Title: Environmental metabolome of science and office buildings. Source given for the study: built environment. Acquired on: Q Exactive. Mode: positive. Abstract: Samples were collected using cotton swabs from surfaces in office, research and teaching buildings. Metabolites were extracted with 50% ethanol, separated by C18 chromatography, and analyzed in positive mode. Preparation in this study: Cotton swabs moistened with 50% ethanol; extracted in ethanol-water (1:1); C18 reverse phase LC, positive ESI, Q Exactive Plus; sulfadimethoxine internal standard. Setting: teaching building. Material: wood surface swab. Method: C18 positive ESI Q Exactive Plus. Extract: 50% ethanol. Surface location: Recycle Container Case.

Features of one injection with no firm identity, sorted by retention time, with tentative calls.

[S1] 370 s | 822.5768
HIGH: [89.0596 [C4H9O2+], 133.0858 [C6H13O3+]]
MID: [71.0855 [C5H11+], 73.0648 [C4H9O+], 85.1011 [C6H13+], 87.0440 [C4H7O2+], 117.0909 [C6H13O2+], 177.1120 [C8H17O4+]]
LOW: [130.0862, 131.0703 [C6H11O3+], 175.0965, 215.2004 [C13H27O2+], 221.1381, 259.2266 [C15H31O3+]]
Best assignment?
Likely formula C39H80O16 ([M+NH4]+, ion C39H84NO16+).
Possible structures for C39H80O16 [M+NH4]+ (probability): CCCCCCCCCOCCOCCOCCOCCOCCOCCOCCOCCOCCOCCOCCOCCOCCOCCOCCO: 0.34 | CCCCCCC(C)COCCOCCOCCOCCOCCOCCOCCOCCOCCOCCOCCOCCOCCOCCOCCO (in silico): 0.03 | something else: 0.63

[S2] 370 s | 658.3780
HIGH: [227.1275 [C12H19O4+]]
MID: [97.1011 [C7H13+], 125.0960 [C8H13O+], 135.1167 [C10H15+], 163.1115 [C11H15O+], 189.1120 [C9H17O4+], 397.2215 [C21H33O7+], 415.2321 [C21H35O8+], 453.2478 [C24H37O8+], 623.3412 [C33H51O11+ (loss of H2O + NH3)]]
LOW: [95.0854 [C7H11+], 107.0854 [C8H11+], 153.0907 [C9H13O2+], 228.1308]
Best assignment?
Tentative composition C33H56NO12+. This ion alone may not settle the call.

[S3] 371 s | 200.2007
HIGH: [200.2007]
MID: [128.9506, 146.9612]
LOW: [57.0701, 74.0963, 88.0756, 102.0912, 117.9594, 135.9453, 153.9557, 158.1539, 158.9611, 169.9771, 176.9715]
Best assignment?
Tentative composition C12H26NO+. Possibly formed in the source.

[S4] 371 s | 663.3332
HIGH: [663.3308 [precursor]]
MID: [227.1273 [C12H19O4+], 249.1095 [C12H18NaO4+], 437.2140 [C21H34NaO8+], 475.2294 [C24H36NaO8+]]
LOW: [83.0854 [C6H11+], 89.0596 [C4H9O2+], 95.0854 [C7H11+], 97.1012 [C7H13+], 107.0854 [C8H11+], 125.0960 [C8H13O+], 163.1115 [C11H15O+], 189.1122 [C9H17O4+], 211.0940 [C9H16NaO4+]]
Identity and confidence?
Tentative composition C33H52NaO12+. This ion alone may not settle the call.

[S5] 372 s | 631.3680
HIGH: [199.1691 [C12H23O2+]]
MID: [89.0596 [C4H9O2+], 97.1011 [C7H13+], 125.0960 [C8H13O+], 133.0858 [C6H13O3+], 189.1120 [C9H17O4+], 200.1725, 217.1431 [C11H21O4+], 227.1274 [C12H19O4+], 255.1587 [C14H23O4+], 415.2321 [C21H35O8+], 425.2528 [C23H37O7+], 443.2632 [C23H39O8+]]
LOW: [135.1167 [C10H15+]]
Identity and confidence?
Tentative composition C32H55O12+.

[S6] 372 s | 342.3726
HIGH: [342.3720 [precursor]]
MID: [163.0752]
LOW: [57.0701 [C4H9+], 69.0699 [C5H9+], 81.0697 [C6H9+], 83.0854 [C6H11+], 85.0647 [C5H9O+], 95.0854 [C7H11+], 97.1012 [C7H13+], 105.0334, 109.1012 [C8H13+], 186.2214 [C12H28N+], 240.2318, 282.2787]
Best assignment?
The ion is C22H48NO+. A better scan would help confirm this.

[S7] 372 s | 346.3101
HIGH: [211.2054 [C14H27O+], 346.3101 [precursor]]
MID: [69.0699 [C5H9+], 81.0698 [C6H9+], 83.0854 [C6H11+], 85.1012 [C6H13+], 95.0854 [C7H11+], 97.1011 [C7H13+], 101.0597, 109.1011 [C8H13+], 113.0960 [C7H13O+], 121.1011 [C9H13+], 277.2161, 309.2424]
Identity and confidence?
Tentative composition C23H40NO+.
Possible structures for C23H39NO [M+H]+ (probability): CC(=CCCC(C)=NO)CCC1C(C)=CCC2C(C)(C)CCCC12C: 0.12 | C=C1CCC2C(C)(C)CCCC2(C)C1CCC(C)=CCCC(C)=NO: 0.07 | C=C(CCC=C(C)CCC1C(C)=CCC2C(C)(C)CCCC12C)NO: 0.04 | something else: 0.77

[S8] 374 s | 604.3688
HIGH: [125.0960 [C8H13O+], 189.1119 [C9H17O4+], 227.1275 [C12H19O4+], 399.2372 [C21H35O7+]]
MID: [67.0543 [C5H7+], 89.0596 [C4H9O2+], 97.1011 [C7H13+], 107.0854 [C8H11+], 109.1011 [C8H13+], 133.0858 [C6H13O3+], 381.2264 [C21H33O6+], 397.2216 [C21H33O7+], 415.2318 [C21H35O8+], 569.3309 [C30H49O10+ (loss of H2O + NH3)]]
Best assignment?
Tentative composition C30H54NO11+.

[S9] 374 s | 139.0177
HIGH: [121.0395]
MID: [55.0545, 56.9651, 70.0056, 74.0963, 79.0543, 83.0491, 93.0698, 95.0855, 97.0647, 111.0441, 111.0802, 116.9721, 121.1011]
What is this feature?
By mass alone: 55.0545 C4H7+.

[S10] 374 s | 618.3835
HIGH: [189.1121 [C9H17O4+], 227.1274 [C12H19O4+], 413.2527 [C22H37O7+]]
MID: [81.0698 [C6H9+], 83.0854 [C6H11+], 89.0596 [C4H9O2+], 97.1011 [C7H13+], 123.1167 [C9H15+], 125.0960 [C8H13O+], 133.0858 [C6H13O3+], 187.1328 [C10H19O3+], 397.2216 [C21H33O7+], 415.2326 [C21H35O8+], 583.3472 [C31H51O10+ (loss of H2O + NH3)]]
What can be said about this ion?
Tentative composition C31H56NO11+.

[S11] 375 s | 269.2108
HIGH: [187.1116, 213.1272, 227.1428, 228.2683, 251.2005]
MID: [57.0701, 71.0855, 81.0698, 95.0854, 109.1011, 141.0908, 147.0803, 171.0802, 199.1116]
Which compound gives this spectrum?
Tentative composition C16H29O3+.

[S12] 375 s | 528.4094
HIGH: [89.0596 [C4H9O2+], 133.0858 [C6H13O3+]]
MID: [57.0701 [C4H9+], 71.0855 [C5H11+], 83.0854 [C6H11+], 85.1011 [C6H13+], 177.1120 [C8H17O4+], 511.3850 [C26H55O9+ (loss of NH3)]]
LOW: [87.0439 [C4H7O2+], 117.0908 [C6H13O2+], 125.0961 [C8H13O+], 229.2158 [C14H29O2+], 371.2269 [C16H35O9+], 528.4102 [precursor]]
Best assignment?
[M+NH4]+ of C26H54O9; a weak lead is CCCCCCCCCCOCCOCCOCCOCCOCCOCCOCCOCCO or something close to it. Likely class: Organooxygen compounds.
Possible structures for C26H54O9 [M+NH4]+ (probability): CCCCCCCCCCOCCOCCOCCOCCOCCOCCOCCOCCO: 0.70 | something else: 0.30

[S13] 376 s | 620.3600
HIGH: [125.0960 [C8H13O+], 189.1120 [C9H17O4+], 227.1275 [C12H19O4+], 415.2321 [C21H35O8+]]
MID: [55.0545 [C4H7+], 81.0698 [C6H9+], 83.0853 [C6H11+], 97.1011 [C7H13+], 107.0855 [C8H11+], 240.2317 [C15H30NO+], 245.1378 [C12H21O5+], 397.2216 [C21H33O7+], 474.3681, 585.3247 [C30H49O11+ (loss of H2O + NH3)]]
Best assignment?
Tentative composition C30H54NO12+.

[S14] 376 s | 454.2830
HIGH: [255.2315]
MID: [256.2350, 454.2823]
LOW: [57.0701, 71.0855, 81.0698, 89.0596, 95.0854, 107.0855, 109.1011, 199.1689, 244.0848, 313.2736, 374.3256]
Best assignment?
By mass alone: 109.1011 C8H13+, 95.0854 C7H11+, 89.0596 C4H9O2+, 71.0855 C5H11+, 57.0701 C4H9+. Tentative formulas, best first: C21H44NO7S+ (90% of fragment height).

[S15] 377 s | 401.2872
HIGH: [401.2871 [precursor]]
MID: [282.2787]
LOW: [57.0701 [C4H9+], 71.0855 [C5H11+], 81.0699 [C6H9+], 83.0854 [C6H11+], 89.0596 [C4H9O2+], 95.0854 [C7H11+], 97.1012 [C7H13+], 109.1011 [C8H13+], 125.0960 [C8H13O+], 151.0964 [C6H15O4+], 283.2858, 305.2682 [C17H37O4+ (loss of C3H5NaO2)]]
Which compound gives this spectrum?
Likely formula C20H42O6 ([M+Na]+, ion C20H42NaO6+). This ion alone may not settle the call.

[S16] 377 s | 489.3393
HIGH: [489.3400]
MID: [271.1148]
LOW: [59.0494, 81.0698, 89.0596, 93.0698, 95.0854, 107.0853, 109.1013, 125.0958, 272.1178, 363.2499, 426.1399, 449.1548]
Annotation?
The ion is C24H50NaO8+. This ion alone may not settle the call.

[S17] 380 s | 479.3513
HIGH: [296.2944 [C19H38NO+]]
MID: [297.2978, 479.3524 [precursor]]
LOW: [57.0701, 71.0855, 95.0855, 109.1012]
What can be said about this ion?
Tentative composition C24H51N2O5S+.
Possible structures for C24H50N2O5S [M+H]+ (probability): CCCCCCCCCCCCCCCC(=O)NCCC[N+](C)(C)CC(O)CS(=O)(=O)[O-]: 0.44 | something else: 0.56

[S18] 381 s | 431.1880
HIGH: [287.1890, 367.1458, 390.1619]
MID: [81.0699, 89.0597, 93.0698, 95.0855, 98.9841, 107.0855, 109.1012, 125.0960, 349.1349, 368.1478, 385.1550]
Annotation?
By mass alone: 125.0960 C8H13O+, 109.1012 C8H13+, 107.0855 C8H11+, 95.0855 C7H11+, 93.0698 C7H9+, 89.0597 C4H9O2+, 81.0699 C6H9+. Commonly read as 89.0597 (polyethylene glycol unit), though other structures fit.

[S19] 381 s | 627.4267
HIGH: [81.0698 [C6H9+], 89.0597, 95.0854 [C7H11+], 107.0855 [C8H11+], 109.1012 [C8H13+], 125.0961 [C8H13O+], 137.1325 [C10H17+], 227.1266, 609.4159 [C38H57O6+ (loss of H2O)]]
MID: [59.0494 [C3H7O+], 83.0854 [C6H11+], 93.0698 [C7H9+], 97.1011 [C7H13+], 121.1011 [C9H13+]]
Which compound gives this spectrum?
Tentative composition C38H59O7+. A better scan would help confirm this.

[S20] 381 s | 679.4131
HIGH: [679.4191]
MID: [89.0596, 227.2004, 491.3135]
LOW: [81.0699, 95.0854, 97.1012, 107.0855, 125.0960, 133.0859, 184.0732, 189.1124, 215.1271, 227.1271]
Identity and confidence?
By mass alone: 133.0859 C6H13O3+, 125.0960 C8H13O+, 107.0855 C8H11+, 97.1012 C7H13+, 95.0854 C7H11+, 89.0596 C4H9O2+, 81.0699 C6H9+. Commonly read as 133.0859 (polyethylene glycol unit), 89.0596 (polyethylene glycol unit), though other structures fit.

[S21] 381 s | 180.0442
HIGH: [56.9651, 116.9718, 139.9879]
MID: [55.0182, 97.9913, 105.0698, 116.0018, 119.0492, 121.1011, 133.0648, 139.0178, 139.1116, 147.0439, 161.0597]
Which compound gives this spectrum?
By mass alone: 105.0698 C8H9+, 55.0182 C3H3O+.

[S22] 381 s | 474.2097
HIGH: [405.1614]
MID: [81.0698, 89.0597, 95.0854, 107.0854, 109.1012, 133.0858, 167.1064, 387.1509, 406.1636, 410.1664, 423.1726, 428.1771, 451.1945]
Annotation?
By mass alone: 133.0858 C6H13O3+, 109.1012 C8H13+, 107.0854 C8H11+, 95.0854 C7H11+, 89.0597 C4H9O2+, 81.0698 C6H9+. Commonly read as 89.0597 (polyethylene glycol unit), though other structures fit.

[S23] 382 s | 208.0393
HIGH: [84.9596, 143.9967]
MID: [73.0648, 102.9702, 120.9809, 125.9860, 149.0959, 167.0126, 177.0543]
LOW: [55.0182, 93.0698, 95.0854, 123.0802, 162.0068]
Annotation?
Probably not a sample metabolite as such: calcium adduct ion, CaC7H10N3O2+. A better scan would help confirm this.

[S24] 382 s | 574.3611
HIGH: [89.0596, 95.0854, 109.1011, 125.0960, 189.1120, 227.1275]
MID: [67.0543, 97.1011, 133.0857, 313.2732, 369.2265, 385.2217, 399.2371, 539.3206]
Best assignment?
By mass alone: 133.0857 C6H13O3+, 125.0960 C8H13O+, 109.1011 C8H13+, 97.1011 C7H13+, 95.0854 C7H11+, 89.0596 C4H9O2+, 67.0543 C5H7+. Commonly read as 133.0857 (polyethylene glycol unit), 89.0596 (polyethylene glycol unit), though other structures fit.

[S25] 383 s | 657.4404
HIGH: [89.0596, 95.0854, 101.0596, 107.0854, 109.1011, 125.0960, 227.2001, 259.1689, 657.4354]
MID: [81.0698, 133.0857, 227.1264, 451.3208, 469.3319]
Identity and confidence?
By mass alone: 133.0857 C6H13O3+, 125.0960 C8H13O+, 109.1011 C8H13+, 107.0854 C8H11+, 101.0596 C5H9O2+, 95.0854 C7H11+, 89.0596 C4H9O2+, 81.0698 C6H9+. Commonly read as 133.0857 (polyethylene glycol unit), 89.0596 (polyethylene glycol unit), though other structures fit. Tentative formulas, best first: C33H61N4O9+ (100% of fragment height).

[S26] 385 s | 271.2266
HIGH: [90.0549, 95.0854 [C7H11+]]
MID: [57.0701 [C4H9+], 69.0699 [C5H9+], 81.0698 [C6H9+], 83.0854 [C6H11+], 97.1011 [C7H13+], 109.1010 [C8H13+], 111.1167 [C8H15+], 123.1166 [C9H15+], 135.1166 [C10H15+], 217.1948 [C16H25+ (loss of 3 H2O)], 235.2053 [C16H27O+ (loss of 2 H2O)], 271.2268 [precursor]]
Identity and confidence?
Likely formula C16H30O3 ([M+H]+, ion C16H31O3+).

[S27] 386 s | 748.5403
HIGH: [71.0855 [C5H11+], 89.0596 [C4H9O2+], 133.0858 [C6H13O3+]]
MID: [57.0701 [C4H9+], 59.0494 [C3H7O+], 85.1011 [C6H13+], 87.0440 [C4H7O2+], 125.0960 [C8H13O+], 177.1120 [C8H17O4+], 189.1121 [C9H17O4+], 227.1275 [C12H19O4+]]
LOW: [83.0854 [C6H11+], 97.1011 [C7H13+], 117.0908 [C6H13O2+]]
Identity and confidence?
[M+NH4]+ of C36H74O14; a weak lead is CCCCCCCCCCOCCOCCOCCOCCOCCOCCOCCOCCOCCOCCOCCOCCOCCO or something close to it.
Possible structures for C36H74O14 [M+NH4]+ (probability): CCCCCCCCCCOCCOCCOCCOCCOCCOCCOCCOCCOCCOCCOCCOCCOCCO: 0.38 | something else: 0.62

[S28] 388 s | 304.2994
HIGH: [304.2994 [precursor]]
MID: [91.0541 [C7H7+], 113.0596, 212.2370 [C14H30N+ (loss of C7H8)]]
LOW: [58.0654 [C3H8N+], 69.0699, 81.0698 [C6H9+], 95.0854 [C7H11+], 109.1011 [C8H13+], 114.0629, 203.1794 [C15H23+], 211.2053, 213.2406, 221.1897]
Identity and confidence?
[M]+ of C21H38N; a weak lead is Benzododecinium, CCCCCCCCCCCC[N+](C)(C)Cc1ccccc1 or something close to it. Likely class: Benzene and substituted derivatives.
Possible structures for C21H38N [M]+ (probability): Benzododecinium, CCCCCCCCCCCC[N+](C)(C)Cc1ccccc1: 0.68 | something else: 0.32

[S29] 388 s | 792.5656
HIGH: [89.0596 [C4H9O2+], 133.0857 [C6H13O3+]]
MID: [57.0701 [C4H9+], 71.0855 [C5H11+], 85.1011 [C6H13+], 87.0440 [C4H7O2+], 117.0908 [C6H13O2+], 177.1119 [C8H17O4+]]
LOW: [59.0493, 73.0647 [C4H9O+], 130.0862, 131.0701 [C6H11O3+], 229.2159 [C14H29O2+], 273.2420 [C16H33O3+]]
What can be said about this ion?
[M+NH4]+ of C38H78O15; probably CCCCCCCCCCOCCOCCOCCOCCOCCOCCOCCOCCOCCOCCOCCOCCOCCOCCO or a near isomer. Likely class: Organooxygen compounds.
Possible structures for C38H78O15 [M+NH4]+ (probability): CCCCCCCCCCOCCOCCOCCOCCOCCOCCOCCOCCOCCOCCOCCOCCOCCOCCO: 0.71 | something else: 0.29
